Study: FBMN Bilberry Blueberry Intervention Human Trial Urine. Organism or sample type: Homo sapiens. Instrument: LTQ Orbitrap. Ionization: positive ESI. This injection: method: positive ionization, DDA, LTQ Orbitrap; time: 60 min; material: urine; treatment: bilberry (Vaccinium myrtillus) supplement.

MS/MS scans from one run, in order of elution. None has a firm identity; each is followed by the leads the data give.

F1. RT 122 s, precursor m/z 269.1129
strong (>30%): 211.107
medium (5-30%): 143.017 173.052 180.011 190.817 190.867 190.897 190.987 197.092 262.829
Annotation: Best ion formula, uncertain: C12H17N2O5+.
Structure candidates for C12H16N2O5 [M+H]+, most likely first: Musk ambrette, COc1c(C(C)(C)C)cc([N+](=O)[O-])c(C)c1[N+](=O)[O-]: 0.23; other: 0.77

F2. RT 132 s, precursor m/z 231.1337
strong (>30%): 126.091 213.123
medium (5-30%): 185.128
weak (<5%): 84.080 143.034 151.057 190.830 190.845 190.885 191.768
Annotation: Losses from the precursor: H2O to 213.123. Tentatively N,N'-Diacetyl-lysine, CC(=O)NCCCCC(NC(C)=O)C(=O)O (C10H18N2O4, [M+H]+).
Structure candidates for C10H18N2O4 [M+H]+, most likely first: N,N'-Diacetyl-lysine, CC(=O)NCCCCC(NC(C)=O)C(=O)O: 0.66; other: 0.34

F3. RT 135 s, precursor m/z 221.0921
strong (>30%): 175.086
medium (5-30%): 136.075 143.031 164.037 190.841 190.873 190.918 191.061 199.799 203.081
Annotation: Losses from the precursor: CH2O2 to 175.086. Assigned ions: 203.081 C11H11N2O2+, 175.086 C10H11N2O+, 136.075 C8H10NO+. Likely formula C11H12N2O3 ([M+H]+, ion C11H13N2O3+).

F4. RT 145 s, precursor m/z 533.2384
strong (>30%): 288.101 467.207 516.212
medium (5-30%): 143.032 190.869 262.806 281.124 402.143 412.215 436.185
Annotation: Losses from the precursor: NH3 to 516.212. Best ion formula, uncertain: C29H33N4O6+.

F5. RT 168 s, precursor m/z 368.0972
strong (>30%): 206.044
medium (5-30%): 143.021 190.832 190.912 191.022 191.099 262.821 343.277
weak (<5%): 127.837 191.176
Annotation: Losses from the precursor: C6H10O5 to 206.044. Best ion formula, uncertain: C16H18NO9+.
Structure candidates for C16H17NO9 [M+H]+, most likely first: Xanthurenate-8-O-glucoside, O=C(O)c1cc(O)c2cccc(OC3OC(CO)C(O)C(O)C3O)c2n1: 0.07; Zeanoside B, O=C(O)c1cc(=O)[nH]c2c(OC3OC(CO)C(O)C(O)C3O)cccc12: 0.06; other: 0.87

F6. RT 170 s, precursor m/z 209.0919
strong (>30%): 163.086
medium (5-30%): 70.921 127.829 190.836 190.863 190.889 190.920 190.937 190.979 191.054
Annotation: Losses from the precursor: CH2O2 to 163.086. Likely formula C10H12N2O3 ([M+H]+, ion C10H13N2O3+).

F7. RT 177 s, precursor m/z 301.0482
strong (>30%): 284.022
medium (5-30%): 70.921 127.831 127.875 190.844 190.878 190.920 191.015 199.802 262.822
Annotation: Losses from the precursor: NH3 to 284.022. Ranked ion formulas (unconfirmed): C11H13N2O6S+ (score 0.45, explains 30%). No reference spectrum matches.

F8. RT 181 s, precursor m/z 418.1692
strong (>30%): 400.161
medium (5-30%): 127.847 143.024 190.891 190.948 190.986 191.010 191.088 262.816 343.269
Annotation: Best ion formula, uncertain: C24H30Cl2NO+.

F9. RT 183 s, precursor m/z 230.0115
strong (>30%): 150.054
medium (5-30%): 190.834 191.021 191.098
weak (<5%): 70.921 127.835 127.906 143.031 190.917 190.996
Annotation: Losses from the precursor: SO3 to 150.054. Ranked ion formulas (unconfirmed): C8H8NO5S+ (score 0.25, explains 21%). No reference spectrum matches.

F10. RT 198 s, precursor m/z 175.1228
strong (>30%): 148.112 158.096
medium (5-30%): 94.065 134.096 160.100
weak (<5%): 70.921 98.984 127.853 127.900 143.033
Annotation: Losses from the precursor: NH3 to 158.096, HCN to 148.112. Likely formula C11H14N2 ([M+H]+, ion C11H15N2+).

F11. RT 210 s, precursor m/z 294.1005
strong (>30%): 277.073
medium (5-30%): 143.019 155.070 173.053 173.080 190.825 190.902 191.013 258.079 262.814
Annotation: Losses from the precursor: NH3 to 277.073, 2 H2O to 258.079. Main product ions: 277.073 C11H17O6S+, 258.079 C11H16NO4S+, 173.080 C8H13O4+. Best ion formula, uncertain: C11H20NO6S+.

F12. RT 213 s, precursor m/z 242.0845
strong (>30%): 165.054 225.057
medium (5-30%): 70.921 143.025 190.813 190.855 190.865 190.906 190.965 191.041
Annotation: Losses from the precursor: NH3 to 225.057. Best ion formula, uncertain: C11H16NO3S+.

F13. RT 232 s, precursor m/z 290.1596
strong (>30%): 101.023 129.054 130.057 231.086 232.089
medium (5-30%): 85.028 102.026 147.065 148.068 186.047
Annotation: Losses from the precursor: C3H9N to 231.086. The ion is C13H24NO6+. Much of the strong signal is not assigned to this ion.

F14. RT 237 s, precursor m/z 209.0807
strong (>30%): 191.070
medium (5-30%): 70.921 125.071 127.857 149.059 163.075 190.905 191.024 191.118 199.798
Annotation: Losses from the precursor: H2O to 191.070, CH2O2 to 163.075, C2H4O2 to 149.059. Peaks explained: 191.070 C11H11O3+, 163.075 C10H11O2+, 149.059 C9H9O2+. Likely formula C11H12O4 ([M+H]+, ion C11H13O4+).

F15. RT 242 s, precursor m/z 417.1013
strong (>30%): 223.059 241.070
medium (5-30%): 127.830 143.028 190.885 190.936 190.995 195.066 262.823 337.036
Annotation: Losses from the precursor: C6H8O6 to 241.070. Best ion formula, uncertain: C17H21O12+. This scan alone may not settle the call.
